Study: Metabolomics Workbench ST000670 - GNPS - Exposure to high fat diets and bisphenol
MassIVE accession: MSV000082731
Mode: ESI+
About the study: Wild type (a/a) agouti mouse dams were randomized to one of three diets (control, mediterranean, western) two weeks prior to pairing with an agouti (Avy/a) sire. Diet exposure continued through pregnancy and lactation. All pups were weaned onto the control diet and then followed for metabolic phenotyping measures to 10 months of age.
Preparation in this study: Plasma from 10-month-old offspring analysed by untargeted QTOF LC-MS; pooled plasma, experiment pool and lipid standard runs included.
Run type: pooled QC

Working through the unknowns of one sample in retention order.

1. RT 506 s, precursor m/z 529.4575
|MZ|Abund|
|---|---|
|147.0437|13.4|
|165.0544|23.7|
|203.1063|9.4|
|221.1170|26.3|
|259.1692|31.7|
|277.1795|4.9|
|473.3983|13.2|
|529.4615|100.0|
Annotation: [M+H]+ of C35H60O3; a weak lead is CCCCCCCCCCCCCCCCCCOC(=O)C=Cc1cc(C(C)(C)C)c(O)c(C(C)(C)C)c1 or something close to it. Class: Fatty Acyls. Confidence 0.69.
Candidates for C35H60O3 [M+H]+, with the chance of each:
CCCCCCCCCCCCCCCCCCOC(=O)C=Cc1cc(C(C)(C)C)c(O)c(C(C)(C)C)c1: 69%
none of these: 31%
Peak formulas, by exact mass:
m/z 147.0437 C9H7O2+
m/z 165.0544 C9H9O3+
m/z 203.1063 C13H15O2+
m/z 221.1170 C13H17O3+
m/z 259.1692 C17H23O2+
m/z 277.1795 C17H25O3+
m/z 473.3983 C31H53O3+ (loss of C4H8)
m/z 529.4615 C35H61O3+ precursor

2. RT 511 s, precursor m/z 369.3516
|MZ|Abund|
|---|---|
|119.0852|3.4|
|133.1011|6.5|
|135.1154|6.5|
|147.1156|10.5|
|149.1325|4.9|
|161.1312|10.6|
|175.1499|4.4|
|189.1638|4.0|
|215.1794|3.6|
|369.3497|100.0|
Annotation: Ion formula C27H45+; adduct and structure open. Possibly formed in the source.

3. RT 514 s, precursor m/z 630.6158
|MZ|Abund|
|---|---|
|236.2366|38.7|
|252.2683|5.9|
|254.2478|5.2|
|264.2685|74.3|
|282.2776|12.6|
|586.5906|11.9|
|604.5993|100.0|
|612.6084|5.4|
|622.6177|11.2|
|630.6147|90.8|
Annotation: Ion formula C42H80NO2+; adduct and structure open. Class: Sphingolipids. A better scan would help confirm this. Confidence 0.93.
Peak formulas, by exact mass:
m/z 236.2366 C16H30N+
m/z 252.2683 C17H34N+
m/z 254.2478 C16H32NO+
m/z 264.2685 C18H34N+
m/z 282.2776 C18H36NO+
m/z 586.5906 C40H76NO+ (loss of C2H4O)
m/z 604.5993 C40H78NO2+ (loss of C2H2)
m/z 612.6084 C42H78NO+ (loss of H2O)
m/z 630.6147 C42H80NO2+ precursor

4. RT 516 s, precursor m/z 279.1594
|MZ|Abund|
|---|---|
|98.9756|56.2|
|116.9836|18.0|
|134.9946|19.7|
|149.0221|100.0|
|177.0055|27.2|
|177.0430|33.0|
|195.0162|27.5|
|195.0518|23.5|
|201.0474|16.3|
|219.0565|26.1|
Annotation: Ion formula C16H23O4+; adduct and structure open. Much of the strong signal is not assigned to this ion.

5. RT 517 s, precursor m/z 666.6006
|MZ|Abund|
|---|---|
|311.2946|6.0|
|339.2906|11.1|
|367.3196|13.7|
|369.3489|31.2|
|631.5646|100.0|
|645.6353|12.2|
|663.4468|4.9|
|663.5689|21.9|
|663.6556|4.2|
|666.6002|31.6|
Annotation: C41H80NO5+; most likely C41H76O5 as [M+NH4]+. No structure assigned. Class: Glycerolipids. A better scan would help confirm this. Confidence 0.88.
Peak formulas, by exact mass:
m/z 311.2946 C20H39O2+
m/z 339.2906 C21H39O3+
m/z 367.3196 C23H43O3+
m/z 631.5646 C41H75O4+ (loss of H2O + NH3)
m/z 666.6002 C41H80NO5+ precursor

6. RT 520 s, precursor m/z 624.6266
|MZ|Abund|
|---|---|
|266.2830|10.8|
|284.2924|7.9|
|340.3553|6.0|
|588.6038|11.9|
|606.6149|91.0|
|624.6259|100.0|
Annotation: Ion formula C40H82NO3+; adduct and structure open. A better scan would help confirm this.

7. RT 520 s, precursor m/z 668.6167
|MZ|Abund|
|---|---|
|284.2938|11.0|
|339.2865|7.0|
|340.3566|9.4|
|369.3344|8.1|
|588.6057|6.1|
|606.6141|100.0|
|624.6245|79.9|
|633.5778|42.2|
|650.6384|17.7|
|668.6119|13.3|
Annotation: Ion formula probably C41H82NO5+. A better scan would help confirm this.

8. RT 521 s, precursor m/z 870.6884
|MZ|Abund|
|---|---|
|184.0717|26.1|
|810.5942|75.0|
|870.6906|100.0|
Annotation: Ion formula probably C50H97NO8P+.

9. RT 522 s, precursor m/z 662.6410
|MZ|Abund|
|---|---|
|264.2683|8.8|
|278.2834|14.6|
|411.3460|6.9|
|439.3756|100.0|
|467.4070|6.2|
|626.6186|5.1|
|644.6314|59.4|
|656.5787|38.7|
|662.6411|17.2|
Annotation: Ion formula C43H84NO3+; adduct and structure open.

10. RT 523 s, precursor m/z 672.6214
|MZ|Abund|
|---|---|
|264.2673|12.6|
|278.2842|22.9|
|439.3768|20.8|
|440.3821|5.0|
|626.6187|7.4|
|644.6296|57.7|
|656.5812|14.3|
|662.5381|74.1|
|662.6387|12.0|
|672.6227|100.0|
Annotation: Likely inorganic or metal-containing ion. Confidence 0.80.

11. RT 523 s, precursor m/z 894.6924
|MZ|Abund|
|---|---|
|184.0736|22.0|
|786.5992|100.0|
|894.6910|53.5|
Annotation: C52H97NO8P+; most likely C52H96NO8P as [M+H]+. No structure assigned. Confidence 0.72.
Peak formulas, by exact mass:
m/z 184.0736 C5H15NO4P+
m/z 786.5992 C44H85NO8P+
m/z 894.6910 C52H97NO8P+ precursor

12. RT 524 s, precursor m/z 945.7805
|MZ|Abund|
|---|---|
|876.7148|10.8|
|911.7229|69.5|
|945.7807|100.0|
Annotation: Ion formula probably C57H105N2O8+. This ion alone may not settle the call.

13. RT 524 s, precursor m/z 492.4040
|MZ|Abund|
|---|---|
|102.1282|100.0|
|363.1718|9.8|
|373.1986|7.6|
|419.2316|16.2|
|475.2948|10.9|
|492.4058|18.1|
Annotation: Ion formula probably C30H54NO4+. A better scan would help confirm this. Confidence 0.78.
Peak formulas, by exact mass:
m/z 102.1282 C6H16N+
m/z 492.4058 C30H54NO4+ precursor

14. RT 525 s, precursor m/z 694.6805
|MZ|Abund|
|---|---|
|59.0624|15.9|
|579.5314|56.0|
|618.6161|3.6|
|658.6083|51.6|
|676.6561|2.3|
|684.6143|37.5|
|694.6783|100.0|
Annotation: Likely inorganic or metal-containing ion. Confidence 0.80.

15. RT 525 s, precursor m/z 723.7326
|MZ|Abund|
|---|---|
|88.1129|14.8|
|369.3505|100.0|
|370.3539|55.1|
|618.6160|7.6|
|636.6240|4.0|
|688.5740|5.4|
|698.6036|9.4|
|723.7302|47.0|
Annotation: Small ions: 88.1129 C5H14N+. Candidate ion formulas, none certain: C46H95N2O3+ (score 0.47, explains 64%). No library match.

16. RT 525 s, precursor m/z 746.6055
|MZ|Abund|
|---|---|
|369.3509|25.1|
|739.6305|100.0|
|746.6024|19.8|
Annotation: Ion formula C49H80NO4+; adduct and structure open. A better scan would help confirm this. Much of the strong signal is not assigned to this ion.

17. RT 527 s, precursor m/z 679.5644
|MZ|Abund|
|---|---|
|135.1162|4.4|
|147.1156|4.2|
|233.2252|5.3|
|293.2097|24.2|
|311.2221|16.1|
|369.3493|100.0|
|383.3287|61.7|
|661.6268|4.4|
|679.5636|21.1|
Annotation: Ion formula C45H75O4+; adduct and structure open. Class: Steroids and steroid derivatives. A better scan would help confirm this. Confidence 0.92.
Peak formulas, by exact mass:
m/z 135.1162 C10H15+
m/z 233.2252 C17H29+
m/z 293.2097 C18H29O3+
m/z 311.2221 C18H31O4+
m/z 383.3287 C27H43O+
m/z 679.5636 C45H75O4+ precursor

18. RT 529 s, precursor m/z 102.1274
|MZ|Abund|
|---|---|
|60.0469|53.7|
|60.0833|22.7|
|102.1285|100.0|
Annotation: Ion formula probably C6H16N+. Possibly formed in the source.

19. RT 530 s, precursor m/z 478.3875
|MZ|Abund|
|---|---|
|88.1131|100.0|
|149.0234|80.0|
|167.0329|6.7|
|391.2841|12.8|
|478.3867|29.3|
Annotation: Ion formula probably C29H52NO4+. Confidence 0.83.
Peak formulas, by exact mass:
m/z 88.1131 C5H14N+
m/z 149.0234 C8H5O3+
m/z 391.2841 C24H39O4+ (loss of C5H13N)
m/z 478.3867 C29H52NO4+ precursor

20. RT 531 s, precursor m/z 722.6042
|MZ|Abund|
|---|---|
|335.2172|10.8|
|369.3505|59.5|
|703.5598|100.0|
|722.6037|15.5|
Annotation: Ion formula C47H80NO4+; adduct and structure open. A better scan would help confirm this. Much of the strong signal is not assigned to this ion.

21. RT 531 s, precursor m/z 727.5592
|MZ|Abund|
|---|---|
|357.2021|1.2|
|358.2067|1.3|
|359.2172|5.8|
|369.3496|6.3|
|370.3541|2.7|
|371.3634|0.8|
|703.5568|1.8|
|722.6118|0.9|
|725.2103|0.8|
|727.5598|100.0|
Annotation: Ion formula probably C47H76NaO4+. This ion alone may not settle the call.

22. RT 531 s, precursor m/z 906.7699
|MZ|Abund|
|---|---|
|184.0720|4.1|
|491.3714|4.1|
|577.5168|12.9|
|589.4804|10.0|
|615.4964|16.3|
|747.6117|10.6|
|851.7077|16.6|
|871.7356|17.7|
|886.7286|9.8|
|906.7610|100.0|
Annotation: Losses from the precursor: H2O + NH3 to 871.7356. Formula: undetermined. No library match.

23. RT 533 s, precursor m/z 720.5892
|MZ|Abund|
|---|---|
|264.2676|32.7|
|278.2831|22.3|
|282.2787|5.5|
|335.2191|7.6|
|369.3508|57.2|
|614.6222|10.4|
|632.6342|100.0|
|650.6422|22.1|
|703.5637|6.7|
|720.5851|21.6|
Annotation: Ion formula probably C47H78NO4+. A better scan would help confirm this.

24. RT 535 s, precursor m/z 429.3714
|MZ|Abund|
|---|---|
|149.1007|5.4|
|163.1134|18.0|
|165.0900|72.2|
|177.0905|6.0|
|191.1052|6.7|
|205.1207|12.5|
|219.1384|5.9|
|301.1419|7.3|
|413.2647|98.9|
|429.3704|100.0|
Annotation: Ion formula C29H49O2+; adduct and structure open. A better scan would help confirm this.

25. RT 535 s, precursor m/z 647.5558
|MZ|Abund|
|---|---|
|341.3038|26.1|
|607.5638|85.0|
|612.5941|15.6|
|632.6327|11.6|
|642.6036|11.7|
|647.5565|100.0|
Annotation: Ion formula probably C39H76NaO5+.
Peak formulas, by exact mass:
m/z 341.3038 C21H41O3+
m/z 647.5565 C39H76NaO5+ precursor

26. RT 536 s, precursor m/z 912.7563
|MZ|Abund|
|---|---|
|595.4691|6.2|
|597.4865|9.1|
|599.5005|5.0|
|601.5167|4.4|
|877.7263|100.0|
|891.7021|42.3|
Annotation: C57H102NO7+; most likely C57H98O7 as [M+NH4]+. No structure assigned. Class: Glycerolipids. A better scan would help confirm this. Confidence 0.85.
Peak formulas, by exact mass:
m/z 595.4691 C39H63O4+
m/z 597.4865 C39H65O4+
m/z 599.5005 C39H67O4+
m/z 601.5167 C39H69O4+
m/z 877.7263 C57H97O6+ (loss of H2O + NH3)

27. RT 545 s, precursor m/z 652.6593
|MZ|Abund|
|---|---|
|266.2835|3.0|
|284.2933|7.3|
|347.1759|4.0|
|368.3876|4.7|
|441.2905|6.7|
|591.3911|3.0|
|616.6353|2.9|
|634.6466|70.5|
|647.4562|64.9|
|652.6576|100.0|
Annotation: C42H86NO3+; most likely C42H85NO3 as [M+H]+. No structure assigned. Class: Sphingolipids. Confidence 0.88.
Peak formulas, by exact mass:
m/z 266.2835 C18H36N+
m/z 284.2933 C18H38NO+
m/z 368.3876 C24H50NO+
m/z 634.6466 C42H84NO2+ (loss of H2O)
m/z 652.6576 C42H86NO3+ precursor

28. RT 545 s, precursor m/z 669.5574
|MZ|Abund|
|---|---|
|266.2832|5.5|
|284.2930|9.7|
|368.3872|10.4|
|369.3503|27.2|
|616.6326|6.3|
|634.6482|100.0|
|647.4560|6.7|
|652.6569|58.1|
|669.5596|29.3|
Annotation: Ion formula probably C45H74NaO2+. This ion alone may not settle the call. Much of the strong signal is not assigned to this ion.

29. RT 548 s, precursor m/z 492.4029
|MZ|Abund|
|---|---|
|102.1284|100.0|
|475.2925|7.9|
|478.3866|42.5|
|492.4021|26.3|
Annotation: Ion formula probably C30H54NO4+. Confidence 0.50.
Peak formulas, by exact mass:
m/z 102.1284 C6H16N+
m/z 478.3866 C29H52NO4+ (loss of CH2)
m/z 492.4021 C30H54NO4+ precursor

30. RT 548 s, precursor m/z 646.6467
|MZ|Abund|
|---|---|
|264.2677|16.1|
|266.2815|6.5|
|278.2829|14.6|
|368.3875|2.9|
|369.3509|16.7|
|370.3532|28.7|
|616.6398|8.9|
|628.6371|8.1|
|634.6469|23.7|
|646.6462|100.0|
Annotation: Ion formula probably C43H84NO2+. Confidence 0.77.
Peak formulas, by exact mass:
m/z 264.2677 C18H34N+
m/z 278.2829 C19H36N+
m/z 368.3875 C24H50NO+
m/z 616.6398 C42H82NO+ (loss of CH2O)
m/z 628.6371 C43H82NO+ (loss of H2O)
m/z 646.6462 C43H84NO2+ precursor
